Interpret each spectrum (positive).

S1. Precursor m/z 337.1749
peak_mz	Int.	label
124.075	12	C7H10NO+
136.076	34	C8H10NO+
137.075	4
164.070	100	C9H10NO2+ (loss of C8H15NO3)
165.075	10
182.080	18	C9H12NO3+ (loss of C8H13NO2)
ID: Tentative composition C17H25N2O5+. (p = 0.54). tR 3.6 min.

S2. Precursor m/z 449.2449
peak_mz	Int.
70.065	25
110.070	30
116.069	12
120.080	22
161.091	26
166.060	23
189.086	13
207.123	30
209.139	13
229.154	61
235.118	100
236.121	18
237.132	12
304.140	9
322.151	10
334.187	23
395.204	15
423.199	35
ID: Reads as magnesium adduct ion (MgC17H37N4O8+). (p = 0.81). tR 3.6 min.

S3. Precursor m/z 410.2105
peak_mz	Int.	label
86.096	27	C5H12N+
104.053	32	C4H10NS+
120.080	6	C8H10N+
124.111	9	C8H14N+
136.077	6	C8H10NO+
140.081	4	C6H10N3O+
166.086	6	C9H12NO2+
169.131	8
172.115	100	C9H18NS+
173.118	9
174.123	7	C7H16N3O2+
217.136	99	C10H21N2OS+ (loss of C10H11NO3)
218.140	12
219.133	7	C9H19N2O4+ (loss of C11H13NS)
279.173	6
329.063	8
ID: Likely formula C20H31N3O4S ([M+H]+, ion C20H32N3O4S+). Class: Polypeptides. (p = 0.99). tR 3.6 min.
Possible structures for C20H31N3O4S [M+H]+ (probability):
  Met-Leu-Phe acetate salt, CSCCC(N)C(=O)NC(CC(C)C)C(=O)NC(Cc1ccccc1)C(=O)O: 0.30
  Met-Ile-Phe, CCC(C)C(NC(=O)C(N)CCSC)C(=O)NC(Cc1ccccc1)C(=O)O: 0.10
  none of these: 0.60

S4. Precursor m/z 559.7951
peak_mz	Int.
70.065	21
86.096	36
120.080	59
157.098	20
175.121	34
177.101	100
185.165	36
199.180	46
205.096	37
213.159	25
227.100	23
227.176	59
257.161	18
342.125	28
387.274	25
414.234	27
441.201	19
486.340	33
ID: Low-mass fragments fit 86.096 C5H12N+, 70.065 C4H8N+. Possible markers: 86.096 (leucine or isoleucine immonium), 70.065 (proline immonium). tR 3.6 min.

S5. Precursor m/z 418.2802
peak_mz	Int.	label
81.034	11	C5H5O+
85.029	16	C4H5O2+
99.080	18	C6H11O+
113.058	14	C6H9O2+
141.128	27	C9H17O+
144.101	18	C7H14NO2+
155.107	19	C9H15O2+
161.132	14	C12H17+
175.148	15	C13H19+
180.101	29	C10H14NO2+
193.158	61	C13H21O+
194.161	12
195.136	15	C12H19O2+
221.153	41	C14H21O2+ (loss of C7H19NO5)
239.162	20	C14H23O3+ (loss of C7H17NO4)
400.269	27	C21H38NO6+ (loss of H2O)
416.266	30
418.280	100	C21H40NO7+ precursor
ID: Likely formula C21H39NO7 ([M+H]+, ion C21H40NO7+). (p = 0.77). tR 3.6 min.

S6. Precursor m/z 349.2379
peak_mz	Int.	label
93.070	21	C7H9+
107.085	21	C8H11+
119.085	17	C9H11+
145.103	32
147.116	17	C11H15+
149.133	42	C11H17+
157.101	18	C12H13+ (loss of C9H20O4)
159.117	25	C12H15+ (loss of C9H18O4)
161.097	47	C11H13O+ (loss of C10H20O3)
171.116	15	C13H15+ (loss of C8H18O4)
173.096	17	C12H13O+ (loss of C9H20O3)
175.110	30	C12H15O+ (loss of C9H18O3)
253.195	100	C19H25+ (loss of C2H8O4)
254.197	26
271.060	76
271.205	53	C19H27O+ (loss of C2H6O3)
313.217	26	C21H29O2+ (loss of 2 H2O)
331.226	32	C21H31O3+ (loss of H2O)
ID: Likely formula C21H32O4 ([M+H]+, ion C21H33O4+). (p = 0.79). tR 3.8 min.
Possible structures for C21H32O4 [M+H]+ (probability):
  CC(=O)C1(O)CCC2C3CCC4CC(O)CCC4(C)C3C(=O)CC21C: 0.44
  Alfadolone, CC12CC(=O)C3C(CCC4CC(O)CCC43C)C1CCC2C(=O)CO: 0.30
  CC(=O)C1(O)CCC2C3CC(=O)C4CC(O)CCC4(C)C3CCC21C: 0.06
  none of these: 0.20

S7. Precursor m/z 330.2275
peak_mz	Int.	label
81.074	6
95.086	7	C7H11+
105.032	8	C7H5O+
105.069	7	C8H9+
107.085	9	C8H11+
109.101	100	C8H13+
110.108	10
121.083	8
127.111	18	C8H15O+
143.085	7	C11H11+ (loss of C6H21NO5)
149.059	18	C9H9O2+ (loss of C8H23NO3)
156.110	6
169.100	7	C13H13+ (loss of C4H19NO5)
173.132	8	C13H17+ (loss of C4H15NO5)
227.115	7
251.078	6
255.109	23
330.225	32	C17H32NO5+ precursor
ID: Tentative composition C17H32NO5+. A better scan would help confirm this. (p = 0.89). tR 3.9 min.

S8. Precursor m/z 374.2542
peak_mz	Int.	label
69.070	5	C5H9+
85.029	13	C4H5O2+
93.070	10	C7H9+
95.085	5	C7H11+
97.065	14	C6H9O+
107.086	16	C8H11+
109.100	7	C8H13+
127.111	38	C8H15O+
135.116	82	C10H15+
136.120	5
144.101	16	C7H14NO2+
149.133	7	C11H17+
153.127	35	C10H17O+
171.138	15	C10H19O2+
195.138	8	C12H19O2+ (loss of C7H17NO4)
213.077	12
297.170	27	C16H25O5+ (loss of C3H11NO)
374.254	100	C19H36NO6+ precursor
ID: Likely formula C19H35NO6 ([M+H]+, ion C19H36NO6+). (p = 0.79). tR 3.9 min.
Possible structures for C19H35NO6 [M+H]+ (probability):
  CCCCCC(O)C1CCC(CC(=O)OC(CC(=O)[O-])C[N+](C)(C)C)O1 (in silico): 0.12
  none of these: 0.88

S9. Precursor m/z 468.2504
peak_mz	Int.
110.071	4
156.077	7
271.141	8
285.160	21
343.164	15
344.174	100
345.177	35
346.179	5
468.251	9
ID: Candidate ion formulas, none certain: C26H34N3O5+ 0.25; C24H39NO6P+ 0.21. tR 3.9 min.

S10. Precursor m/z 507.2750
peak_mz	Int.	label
85.029	17	C4H5O2+
119.085	13	C9H11+
126.022	43	C2H8NO3S+
137.096	9	C9H13O+
144.102	22	C7H14NO2+
162.112	9	C7H16NO3+
175.149	22	C13H19+
185.134	21
203.143	31	C14H19O+
213.122	16	C10H17N2O3+
221.153	51	C14H21O2+
222.160	14
328.157	10	C16H26NO4S+ (loss of C7H17NO4)
346.169	11	C16H28NO5S+ (loss of C7H15NO3)
381.277	18
382.261	97
383.264	15
507.275	100	C23H43N2O8S+ precursor
ID: Tentative composition C23H43N2O8S+. A better scan would help confirm this. (p = 0.73). tR 4.0 min.

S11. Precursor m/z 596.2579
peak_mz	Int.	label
126.020	28	C2H8NO3S+
157.097	9
185.133	9	C14H17+
199.148	10	C15H19+
208.062	20
209.132	11	C16H17+
213.159	9
227.142	27	C16H19O+
319.242	30
321.258	9
337.253	43
338.258	12
462.269	100
463.276	28
464.283	49
465.269	11
480.281	23
593.329	11
ID: Tentatively 3-Sulfocholyltaurine, CC(CCC(=O)NCCS(=O)(=O)O)C1CCC2C3C(O)CC4CC(OS(=O)(=O)O)CCC4(C)C3CC(O)C12C or a related isomer (C26H45NO10S2, [M+H]+). Class: Steroids and steroid derivatives. (p = 0.52). tR 4.1 min.
Possible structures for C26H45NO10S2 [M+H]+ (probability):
  3-Sulfocholyltaurine, CC(CCC(=O)NCCS(=O)(=O)O)C1CCC2C3C(O)CC4CC(OS(=O)(=O)O)CCC4(C)C3CC(O)C12C: 0.40
  CC(CCC(=O)NCCS(=O)(=O)O)C1CCC2C3C(OS(=O)(=O)O)CC4CC(O)CCC4(C)C3CC(O)C12C: 0.13
  CC(CCC(=O)NCCS(=O)(=O)O)C1CCC2C3C(OS(=O)(=O)O)C(O)C4CC(O)CCC4(C)C3CCC12C: 0.06
  none of these: 0.41

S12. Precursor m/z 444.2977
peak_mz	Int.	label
85.029	8	C4H5O2+
99.081	6	C6H11O+
109.064	5	C7H9O+
123.080	9	C8H11O+
131.085	7	C10H11+
144.103	16	C7H14NO2+
151.076	11	C9H11O2+
155.106	15	C9H15O2+
169.086	8	C9H13O3+
205.159	12	C14H21O+
219.173	9	C15H23O+
223.169	31	C14H23O2+
241.106	6	C12H17O5+
247.170	6
253.107	29
367.214	12	C20H31O6+ (loss of C3H11NO)
426.286	13	C23H40NO6+ (loss of H2O)
444.297	100	C23H42NO7+ precursor
ID: Tentative composition C23H42NO7+. (p = 0.59). tR 4.2 min.

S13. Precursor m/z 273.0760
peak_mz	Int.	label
95.049	33	C6H7O+ (loss of C9H6O4)
107.049	35	C7H7O+ (loss of C8H6O4)
121.028	8	C7H5O2+ (loss of C8H8O3)
121.065	6	C8H9O+ (loss of C7H4O4)
123.044	100	C7H7O2+ (loss of C8H6O3)
124.047	8
151.039	40	C8H7O3+ (loss of C7H6O2)
152.042	4
153.018	29	C7H5O4+ (loss of C8H8O)
179.034	46	C9H7O4+ (loss of C6H6O)
181.064	6	C13H9O+ (loss of C2H4O4)
199.076	8	C13H11O2+ (loss of C2H2O3)
225.055	21	C14H9O3+ (loss of CH4O2)
226.059	5
227.070	46	C14H11O3+ (loss of CH2O2)
228.074	5
255.066	26	C15H11O4+ (loss of H2O)
273.076	14	C15H13O5+ precursor
ID: [M+H]+ of C15H12O5; best candidate, uncertain: BIDD:ER0071, O=C1c2c(O)cc(O)cc2OCC1c1ccc(O)cc1. Class: Isoflavonoids. (p = 0.52). tR 4.3 min.
Possible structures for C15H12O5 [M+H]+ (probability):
  BIDD:ER0071, O=C1c2c(O)cc(O)cc2OCC1c1ccc(O)cc1: 0.52
  6-Hydroxydihydrodaidzein, O=C1c2cc(O)c(O)cc2OCC1c1ccc(O)cc1: 0.18
  8-Hydroxydihydrodaidzein, O=C1c2ccc(O)c(O)c2OCC1c1ccc(O)cc1: 0.05
  7,8-dihydroxy-3-(4-hydroxyphenyl)-3,4-dihydrochromen-2-one, O=C1Oc2c(ccc(O)c2O)CC1c1ccc(O)cc1: 0.04
  none of these: 0.21

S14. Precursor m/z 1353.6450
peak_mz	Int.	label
97.028	11	C5H5O2+
109.028	38	C6H5O2+
127.040	27	C6H7O3+
159.027	11	C6H7O5+
163.061	20	C6H11O5+
169.050	90	C8H9O4+
187.060	56	C8H11O5+
229.072	18	C10H13O6+
241.071	11	C11H13O6+
247.082	100	C10H15O7+
248.084	11
379.126	16	C15H23O11+
421.348	41
439.359	62	C30H47O2+
440.360	14
457.371	48	C30H49O3+
458.376	12
615.393	18
ID: Likely formula C63H100O31 ([M+H]+, ion C63H101O31+). (p = 0.88). tR 4.4 min.
Possible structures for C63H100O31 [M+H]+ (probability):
  CC(=O)OCC1OC(OC2C(O)COC(OC3C(O)C(C)(C)CC4C5=CCC6C7(C)CCC(OC8OC(C(=O)O)C(O)C(O)C8OC8OC(CO)C(O)C(O)C8OC8OC(CO)C(O)C(O)C8O)C(C)(CO)C7CCC6(C)C5(C)CCC43C)C2O)C(O)C(O)C1OC(C)=O (in silico): 0.07
  CC(=O)OCC1OC(OC2C(O)COC(OC3C(O)C(C)(C)CC4C5=CCC6C7(C)CCC(OC8OC(C(=O)O)C(O)C(O)C8OC8OC(CO)C(O)C(O)C8OC8OC(CO)C(O)C(O)C8O)C(C)(CO)C7CCC6(C)C5(C)CCC43C)C2O)C(O)C(OC(C)=O)C1O (in silico): 0.05
  none of these: 0.88

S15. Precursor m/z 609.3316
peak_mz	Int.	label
124.077	7	C7H10NO+
164.069	4	C9H10NO2+
180.102	100	C10H14NO2+
181.105	15
301.155	4
303.171	54
304.175	11
317.149	4	C17H21N2O4+
484.247	7
ID: Likely formula C33H44N4O7 ([M+H]+, ion C33H45N4O7+). A better scan would help confirm this. (p = 0.79). tR 4.5 min.
Possible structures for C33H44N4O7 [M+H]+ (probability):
  CCC1=C(C)C(Cc2[nH]c(Cc3[nH]c(CC4NC(=O)C(C)=C4CCO)c(C)c3CCC(=O)O)c(CCC(=O)O)c2C)NC1=O: 0.22
  CC=C1C(=O)NC(Cc2[nH]c(Cc3[nH]c(=CC4NC(=O)C(C)C4CC)c(=CO)c3CCC(=O)O)c(CCC(=O)O)c2C)C1C: 0.03
  CCC1C(=O)NC(Cc2[nH]c(Cc3[nH]c(C=C4NC(=O)C(C)C4CC)c(C)c3CCC(=O)O)c(CCC(=O)O)c2C)C1=CO: 0.03
  none of these: 0.72

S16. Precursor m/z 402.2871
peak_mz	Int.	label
81.071	16	C6H9+
85.029	15	C4H5O2+
95.086	25	C7H11+
107.086	17	C8H11+
121.102	18	C9H13+
137.132	20	C10H17+
144.102	22	C7H14NO2+
155.144	34	C10H19O+
163.148	23	C12H19+
181.160	28	C12H21O+
199.168	17	C12H23O2+
243.138	10
323.237	38
341.251	18
351.234	24
369.242	52
387.254	11
402.287	100	C21H40NO6+ precursor
ID: Likely formula C21H39NO6 ([M+H]+, ion C21H40NO6+). (p = 0.74). tR 4.6 min.

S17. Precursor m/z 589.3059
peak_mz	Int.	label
333.183	6
343.166	10
346.195	9	C15H28N3O6+
348.211	21	C15H30N3O6+
349.215	7
392.199	16
393.197	6
406.215	19
421.242	18
422.242	9
447.221	12	C22H31N4O6+ (loss of C11H10)
463.245	6
464.220	100
465.228	67	C28H33O6+ (loss of C5H8N4)
466.231	23
467.240	5
481.252	5
589.306	33	C33H41N4O6+ precursor
ID: Likely formula C33H40N4O6 ([M+H]+, ion C33H41N4O6+). Class: Tetrapyrroles and derivatives. (p = 0.86). tR 4.7 min.
Possible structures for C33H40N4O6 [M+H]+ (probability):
  CC=C1C(=CC2=NC(=Cc3[nH]c(CC4NC(=O)C(CC)=C4C)c(C)c3CCC(=O)O)C(CCC(=O)O)=C2C)NC(=O)C1C (in silico): 0.13
  none of these: 0.87

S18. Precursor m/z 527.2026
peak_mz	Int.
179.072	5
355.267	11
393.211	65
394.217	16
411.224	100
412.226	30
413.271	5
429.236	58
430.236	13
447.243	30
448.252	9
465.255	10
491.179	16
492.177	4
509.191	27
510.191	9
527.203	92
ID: Neutral losses: H2O to 509.191, 2 H2O to 491.179. tR 4.8 min.

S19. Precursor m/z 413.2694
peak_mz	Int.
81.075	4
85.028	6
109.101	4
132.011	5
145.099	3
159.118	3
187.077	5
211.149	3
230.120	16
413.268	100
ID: Tentative composition C24H38NaO4+. A better scan would help confirm this. tR 4.8 min.

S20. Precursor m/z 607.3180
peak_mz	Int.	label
148.075	22	C9H10NO+
149.080	6
166.087	100	C9H12NO2+
167.090	12
180.102	31	C10H14NO2+
273.160	12
287.142	5	C21H19O+
291.172	24
301.160	5	C22H21O+
303.171	7
305.156	7
346.154	5	C21H20N3O2+
347.160	6
359.160	4
470.229	4
482.224	5	C26H32N3O6+ (loss of C7H11NO)
483.241	4	C28H35O7+ (loss of C5H8N4)
607.313	4	C33H43N4O7+ precursor
ID: Likely formula C33H42N4O7 ([M+H]+, ion C33H43N4O7+). Class: Tetrapyrroles and derivatives. (p = 0.70). tR 4.8 min.

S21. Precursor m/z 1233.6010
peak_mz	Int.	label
109.029	41	C6H5O2+
127.038	11	C6H7O3+
139.038	9	C7H7O3+
141.020	9
169.050	100	C8H9O4+
170.056	11
177.039	10	C6H9O6+
229.072	46	C10H13O6+
230.076	11
289.095	53
381.317	8	C27H41O+
421.347	27
422.355	15
439.362	36
440.368	15
457.370	37	C30H49O3+
615.398	10
616.392	7
ID: Likely formula C59H92O27 ([M+H]+, ion C59H93O27+). Class: Organooxygen compounds. (p = 0.88). tR 4.9 min.
Possible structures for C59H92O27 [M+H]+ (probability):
  CC(=O)OCC1OC(OC2C(O)COC(OC3C(O)C(C)(C)CC4C5=CCC6C7(C)CCC(OC8OC(C(=O)O)C(O)C(O)C8OC8OC(CO)C(O)C(O)C8O)C(C)(CO)C7CCC6(C)C5(C)CCC43C)C2O)C(O)C(OC(C)=O)C1OC(C)=O (in silico): 0.12
  CC(=O)OCC1OC(OC2C(O)COC(OC3C(O)C(C)(C)CC4C5=CCC6C7(C)CCC(OC8OC(C(=O)O)C(O)C(O)C8OC8OC(CO)C(O)C(O)C8O)C(C)(CO)C7CCC6(C)C5(C)CCC43C)C2O)C(OC(C)=O)C(OC(C)=O)C1O (in silico): 0.05
  none of these: 0.83

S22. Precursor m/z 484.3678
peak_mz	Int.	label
73.065	3	C4H9O+
81.073	4
85.028	6	C4H5O2+
107.087	5	C8H11+
109.101	12	C8H13+
111.077	3
121.100	9	C9H13+
123.115	7	C9H15+
133.104	4
135.117	8	C10H15+
144.100	7	C7H14NO2+
147.115	7	C11H15+
153.128	9	C10H17O+
163.150	4
171.067	4
321.204	4
464.283	3
484.366	100	C27H50NO6+ precursor
ID: Tentative composition C27H50NO6+. A better scan would help confirm this. (p = 0.73). tR 4.9 min.

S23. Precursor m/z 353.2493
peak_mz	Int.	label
143.086	81	C11H11+
145.102	78	C11H13+
157.101	57	C12H13+ (loss of C12H20O2)
169.102	45	C13H13+ (loss of C11H20O2)
183.118	68	C14H15+ (loss of C10H18O2)
185.133	56	C14H17+ (loss of C10H16O2)
199.148	37	C15H19+ (loss of C9H14O2)
209.134	58	C16H17+ (loss of C8H16O2)
225.165	54	C17H21+ (loss of C7H12O2)
227.144	49	C16H19O+ (loss of C8H14O)
235.149	100	C18H19+ (loss of C6H14O2)
245.155	70	C16H21O2+ (loss of C8H12)
253.160	60	C18H21O+ (loss of C6H12O)
271.171	55	C18H23O2+ (loss of C6H10)
297.186	66	C20H25O2+ (loss of C4H8)
317.228	55	C24H29+ (loss of 2 H2O)
335.240	40	C24H31O+ (loss of H2O)
353.250	58	C24H33O2+ precursor
ID: The ion is C24H33O2+. A better scan would help confirm this. (p = 0.98). tR 4.9 min.

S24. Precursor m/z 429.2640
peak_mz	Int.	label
159.118	3	C12H15+
197.132	4
211.150	4	C16H19+
225.164	3	C17H21+
227.143	3	C16H19O+
271.170	4	C18H23O2+ (loss of C6H15NaO3)
317.229	5	C17H33O5+ (loss of C7H5Na)
335.240	19	C24H31O+ (loss of H7NaO4)
336.242	6
353.250	35	C24H33O2+ (loss of H5NaO3)
354.253	14
355.256	4
371.260	13	C24H35O3+ (loss of H3NaO2)
372.262	3
409.207	15
410.210	5
427.220	36
429.264	100	C24H38NaO5+ precursor
ID: The ion is C24H38NaO5+. (p = 1.00). tR 4.9 min.

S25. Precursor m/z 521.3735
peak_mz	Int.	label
148.004	100
150.003	6
170.091	11	C7H12N3O2+
197.139	11	C9H17N4O+
241.130	23	C10H17N4O3+
361.252	10	C26H33O+ (loss of C2H16N4O4)
379.262	5
397.273	24
466.282	5
486.269	55
487.270	14
503.364	23
504.280	23
504.370	6
505.281	7
521.372	26	C28H49N4O5+ precursor
ID: Likely formula C28H48N4O5 ([M+H]+, ion C28H49N4O5+). A better scan would help confirm this. (p = 0.81). tR 5.1 min.
Possible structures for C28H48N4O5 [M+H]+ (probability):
  CCCCCCC(O)CC=CCCCCCCCC(=O)NCCC(=O)NC(Cc1cncn1C)C(=O)O (in silico): 0.14
  none of these: 0.86

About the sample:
Organism or sample type: Acinonyx jubatus
Mass spectrometer: maXis
Study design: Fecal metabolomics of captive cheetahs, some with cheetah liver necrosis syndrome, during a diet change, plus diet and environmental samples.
Run details: treatment: Special Beef diet; material: feces; health: unhealthy (liver necrosis syndrome or other condition)
Data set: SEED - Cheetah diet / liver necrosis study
